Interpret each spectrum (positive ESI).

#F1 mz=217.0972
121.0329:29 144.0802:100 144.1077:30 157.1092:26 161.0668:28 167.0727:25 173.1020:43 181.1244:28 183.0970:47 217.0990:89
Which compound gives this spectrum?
Ion formula probably C12H13N2O2+. This scan alone may not settle the call. Some main peaks are unassigned, so the spectrum may be mixed. Elutes at 125 s.

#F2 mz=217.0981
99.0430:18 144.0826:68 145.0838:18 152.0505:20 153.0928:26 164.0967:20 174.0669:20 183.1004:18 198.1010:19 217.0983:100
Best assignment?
Ion formula probably C12H13N2O2+. This scan alone may not settle the call. Some main peaks are unassigned, so the spectrum may be mixed. Elutes at 127 s.

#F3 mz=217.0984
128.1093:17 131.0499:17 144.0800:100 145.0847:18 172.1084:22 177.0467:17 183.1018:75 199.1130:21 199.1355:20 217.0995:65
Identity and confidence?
Ion formula probably C12H13N2O2+. This scan alone may not settle the call. Some main peaks are unassigned, so the spectrum may be mixed. Elutes at 128 s.

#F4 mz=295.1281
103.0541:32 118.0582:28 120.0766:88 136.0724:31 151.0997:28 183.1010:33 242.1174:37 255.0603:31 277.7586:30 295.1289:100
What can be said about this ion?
Ion formula probably C14H19N2O5+. This scan alone may not settle the call. Elutes at 128 s.

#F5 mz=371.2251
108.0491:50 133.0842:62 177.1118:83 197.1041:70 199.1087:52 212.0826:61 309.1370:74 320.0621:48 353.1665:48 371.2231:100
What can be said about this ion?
Ion formula probably C16H35O9+. This scan alone may not settle the call. Some main peaks are unassigned, so the spectrum may be mixed. Elutes at 129 s.

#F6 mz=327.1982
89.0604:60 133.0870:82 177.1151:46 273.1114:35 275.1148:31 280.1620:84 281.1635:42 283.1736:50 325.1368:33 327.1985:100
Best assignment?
Ion formula probably C14H31O8+. This scan alone may not settle the call. Some main peaks are unassigned, so the spectrum may be mixed. Elutes at 131 s.

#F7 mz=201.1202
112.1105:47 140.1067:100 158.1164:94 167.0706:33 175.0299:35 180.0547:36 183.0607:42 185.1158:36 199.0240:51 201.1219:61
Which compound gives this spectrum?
Composition C9H17N2O3+; not identified further. This scan alone may not settle the call. Elutes at 134 s.

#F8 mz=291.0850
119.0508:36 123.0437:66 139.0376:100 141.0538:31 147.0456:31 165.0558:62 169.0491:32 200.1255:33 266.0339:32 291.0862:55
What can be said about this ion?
Ion formula probably C15H15O6+. Some main peaks are unassigned, so the spectrum may be mixed. Elutes at 134 s.

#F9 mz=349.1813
154.0618:1 170.0530:2 171.0699:1 185.0811:11[C9H13O4+] 191.0632:1 237.1022:2 305.2026:1 340.1578:1 347.2519:2 349.1843:100[precursor]
Annotation?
Tentatively heptaethylene glycol, OCCOCCOCCOCCOCCOCCOCCO (C14H30O8, [M+Na]+). This ion alone may not settle the call. Elutes at 134 s.

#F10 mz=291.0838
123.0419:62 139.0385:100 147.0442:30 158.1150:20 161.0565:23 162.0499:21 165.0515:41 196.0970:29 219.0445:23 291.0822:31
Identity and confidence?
Ion formula probably C15H15O6+. Some main peaks are unassigned, so the spectrum may be mixed. Elutes at 136 s.

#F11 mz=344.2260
89.0591:14[C4H9O2+ (piece *CCOCCO)] 133.0863:19[C6H13O3+ (piece *CCOCCOCCO)] 177.1122:25[C8H17O4+ (piece *CCOCCOCCOCCO)] 177.1448:13 185.0793:31[C9H13O4+] 244.1965:11 246.1415:14 327.2005:100[C14H31O8+ (loss of NH3)] 328.2018:19 344.2254:24[precursor]
Annotation?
Likely heptaethylene glycol, OCCOCCOCCOCCOCCOCCOCCO (C14H30O8, [M+NH4]+). This scan alone may not settle the call. Elutes at 143 s.
Candidates for C14H30O8 [M+NH4]+, with the chance of each: 0.89 heptaethylene glycol, OCCOCCOCCOCCOCCOCCOCCO; 0.11 something else

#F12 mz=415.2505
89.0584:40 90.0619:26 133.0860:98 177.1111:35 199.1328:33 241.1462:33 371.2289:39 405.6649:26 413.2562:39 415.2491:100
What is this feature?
Composition C18H39O10+; not identified further. This scan alone may not settle the call. Some main peaks are unassigned, so the spectrum may be mixed. Elutes at 144 s.

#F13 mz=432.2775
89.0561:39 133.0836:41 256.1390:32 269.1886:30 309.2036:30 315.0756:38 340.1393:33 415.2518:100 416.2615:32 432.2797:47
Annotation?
Composition C18H42NO10+; not identified further. This scan alone may not settle the call. Some main peaks are unassigned, so the spectrum may be mixed. Elutes at 145 s.

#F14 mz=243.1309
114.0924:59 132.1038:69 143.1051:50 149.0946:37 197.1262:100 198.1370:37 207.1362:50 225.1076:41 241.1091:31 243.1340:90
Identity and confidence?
Ion formula probably C11H19N2O4+. This scan alone may not settle the call. Some main peaks are unassigned, so the spectrum may be mixed. Elutes at 148 s.

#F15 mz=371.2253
87.0410:6 89.0580:25[C4H9O2+] 133.0840:63[C6H13O3+] 134.0869:6 177.1114:32[C8H17O4+] 221.1381:11[C10H21O5+] 265.1713:6 283.1728:6[C12H27O7+ (loss of C4H8O2)] 327.2008:7[C14H31O8+ (loss of C2H4O)] 371.2265:100[precursor]
Which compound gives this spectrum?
Ion formula probably C16H35O9+. Elutes at 149 s.

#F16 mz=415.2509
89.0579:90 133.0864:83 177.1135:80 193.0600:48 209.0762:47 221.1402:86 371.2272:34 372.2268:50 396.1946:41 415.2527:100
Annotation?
Likely Nonaethylene glycol, OCCOCCOCCOCCOCCOCCOCCOCCOCCO (C18H38O10, [M+H]+). Elutes at 149 s.

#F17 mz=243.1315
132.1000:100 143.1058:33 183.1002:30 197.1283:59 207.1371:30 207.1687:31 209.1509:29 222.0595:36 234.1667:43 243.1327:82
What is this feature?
Ion formula probably C11H19N2O4+. This scan alone may not settle the call. Elutes at 149 s.

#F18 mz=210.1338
158.0550:5 162.0381:5 164.0922:17[C7H10N5+ (loss of C2H6O)] 166.1225:5 167.1035:6 181.1163:4 183.1496:5 193.1315:35 200.1169:5 210.1347:100[precursor]
Identity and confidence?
Tentatively minoxidil, N=c1nc(N2CCCCC2)cc(N)n1O (C9H15N5O, [M+H]+). Elutes at 150 s.
Candidates for C9H15N5O [M+H]+, with the chance of each: 0.85 minoxidil, N=c1nc(N2CCCCC2)cc(N)n1O; 0.15 something else

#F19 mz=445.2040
159.0801:6[C11H11O+] 199.1105:5[C14H15O+] 229.1184:7 247.1304:11[C15H19O3+] 265.1426:100[C15H21O4+] 266.1451:15 267.1451:6 283.1635:6 443.1863:8 443.2645:6
Best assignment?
[M+H]+ of C21H32O10; probably dihydrophaseic acid 4-O-glucoside, CC(C=CC1(O)C2(C)COC1(C)CC(OC1OC(CO)C(O)C(O)C1O)C2)=CC(=O)O or a near isomer. Elutes at 153 s.
Candidates for C21H32O10 [M+H]+, with the chance of each: 0.79 dihydrophaseic acid 4-O-glucoside, CC(C=CC1(O)C2(C)COC1(C)CC(OC1OC(CO)C(O)C(O)C1O)C2)=CC(=O)O; 0.21 something else

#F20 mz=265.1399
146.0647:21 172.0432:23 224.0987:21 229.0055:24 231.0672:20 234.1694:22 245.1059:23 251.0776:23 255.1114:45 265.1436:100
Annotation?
Ion formula probably C15H21O4+. This scan alone may not settle the call. Some main peaks are unassigned, so the spectrum may be mixed. Elutes at 155 s.

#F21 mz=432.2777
89.0595:18[C4H9O2+ (piece *CCOCCO)] 133.0865:41[C6H13O3+ (piece *CCOCCOCCO)] 177.1118:9[C8H17O4+ (piece *CCOCCOCCOCCO)] 221.1452:6 227.0978:11 251.0917:7 415.2541:100[C18H39O10+ (loss of NH3)] 416.2564:20 417.2716:7 432.2808:74[precursor]
Identity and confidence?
Likely Nonaethylene glycol, OCCOCCOCCOCCOCCOCCOCCOCCOCCO (C18H38O10, [M+NH4]+). Elutes at 156 s.
Candidates for C18H38O10 [M+NH4]+, with the chance of each: 0.82 Nonaethylene glycol, OCCOCCOCCOCCOCCOCCOCCOCCOCCO; 0.18 something else

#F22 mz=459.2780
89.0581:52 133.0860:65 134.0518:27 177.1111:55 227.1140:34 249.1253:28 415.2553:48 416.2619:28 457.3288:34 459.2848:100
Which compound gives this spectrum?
Composition C20H43O11+; not identified further. This scan alone may not settle the call. Elutes at 156 s.

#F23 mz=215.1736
114.0907:100[C6H12NO+] 115.0937:14 131.1193:12[C6H15N2O+ (loss of C5H8O)] 154.1222:10[C9H16NO+ (loss of C2H7NO)] 155.1040:13 172.1345:24[C9H18NO2+ (loss of C2H5N)] 173.1353:9 181.1219:7 197.1299:9 215.1761:69[precursor]
Which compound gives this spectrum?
Ion formula probably C11H23N2O2+. Elutes at 157 s.
Candidates for C11H22N2O2 [M+H]+, with the chance of each: 0.05 6-(pentanoylamino)hexanamide, CCCCC(=O)NCCCCCC(N)=O; 0.05 N-(4-acetamidobutyl)pentanamide, CCCCC(=O)NCCCCNC(C)=O (in silico); 0.90 something else

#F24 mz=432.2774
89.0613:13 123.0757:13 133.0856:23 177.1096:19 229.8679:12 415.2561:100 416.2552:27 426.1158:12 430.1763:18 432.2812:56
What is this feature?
Composition C18H42NO10+; not identified further. This scan alone may not settle the call. Elutes at 157 s.

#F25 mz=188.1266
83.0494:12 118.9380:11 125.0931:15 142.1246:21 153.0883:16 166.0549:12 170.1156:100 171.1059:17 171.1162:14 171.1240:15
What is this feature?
Ion formula probably C9H18NO3+. Elutes at 158 s.

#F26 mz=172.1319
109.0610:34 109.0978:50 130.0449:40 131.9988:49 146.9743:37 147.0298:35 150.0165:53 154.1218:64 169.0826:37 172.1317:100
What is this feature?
Ion formula probably C9H18NO2+. May be an in-source fragment. Some main peaks are unassigned, so the spectrum may be mixed. Elutes at 162 s.

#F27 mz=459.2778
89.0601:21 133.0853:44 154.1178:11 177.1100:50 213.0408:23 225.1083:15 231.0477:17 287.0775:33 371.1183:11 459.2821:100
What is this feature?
Ion formula probably C20H43O11+. This scan alone may not settle the call. Elutes at 163 s.

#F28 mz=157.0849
83.0846:94[C6H11+ (loss of C2H2O3)] 93.0679:11[C7H9+ (loss of CH2O2 + H2O)] 95.0874:12 111.0799:100[C7H11O+ (loss of CH2O2)] 112.0842:14 129.0900:14[C7H13O2+ (loss of CO)] 139.0758:23[C8H11O2+ (loss of H2O)] 146.0478:15 155.0633:17 157.0841:42[precursor]
What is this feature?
Ion C8H13O3+, likely [M+H]+ of C8H12O3; structure open. Elutes at 164 s.
Candidates for C8H12O3 [M+H]+, with the chance of each: 0.10 3,3,5-trimethyloxane-2,6-dione, CC1CC(C)(C)C(=O)OC1=O; 0.90 something else

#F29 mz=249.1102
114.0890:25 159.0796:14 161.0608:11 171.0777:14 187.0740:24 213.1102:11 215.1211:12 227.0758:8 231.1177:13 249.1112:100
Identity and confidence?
Ion formula probably C14H17O4+. This scan alone may not settle the call. Elutes at 166 s.

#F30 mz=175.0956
83.0841:7[C6H11+ (loss of C2H4O4)] 111.0794:17[C7H11O+ (loss of CH2O2 + H2O)] 129.0894:10[C7H13O2+ (loss of CH2O2)] 139.0756:13[C8H11O2+ (loss of 2 H2O)] 154.0581:7 157.0859:100[C8H13O3+ (loss of H2O)] 158.0908:14 159.0901:5 163.0633:4 175.0959:62[precursor]
What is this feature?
Tentatively Suberic acid, O=C(O)CCCCCCC(=O)O (C8H14O4, [M+H]+). Elutes at 167 s.
Candidates for C8H14O4 [M+H]+, with the chance of each: 0.58 Suberic acid, O=C(O)CCCCCCC(=O)O; 0.42 something else

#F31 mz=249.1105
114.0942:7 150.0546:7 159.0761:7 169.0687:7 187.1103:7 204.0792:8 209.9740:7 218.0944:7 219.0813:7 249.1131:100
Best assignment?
Ion formula probably C14H17O4+. This scan alone may not settle the call. Elutes at 167 s.

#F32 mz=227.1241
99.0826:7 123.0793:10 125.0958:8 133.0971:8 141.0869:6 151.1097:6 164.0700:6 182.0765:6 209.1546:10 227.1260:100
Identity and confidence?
Composition C10H20NaO4+; not identified further. This ion alone may not settle the call. Elutes at 167 s.

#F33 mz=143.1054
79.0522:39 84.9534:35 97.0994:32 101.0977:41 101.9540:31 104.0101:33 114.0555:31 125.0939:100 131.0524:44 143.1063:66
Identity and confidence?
Ion formula probably C8H15O2+. This scan alone may not settle the call. Elutes at 170 s.

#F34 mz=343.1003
140.0468:11 181.0477:100[C9H9O4+] 182.0559:18 199.0591:11[C9H11O5+] 258.0761:19 307.1853:11 325.0958:19 325.2066:12 341.1093:13 341.1930:15
Annotation?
Ion formula probably C15H19O9+. This scan alone may not settle the call. Elutes at 174 s.

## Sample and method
Sample origin: Homo sapiens
MS platform: maXis
Run details: method: maXis Impact, ESI positive; extract: ethanol-water (1:1); material: hand skin swab; time: 4 months after first collection (Time2)
Project: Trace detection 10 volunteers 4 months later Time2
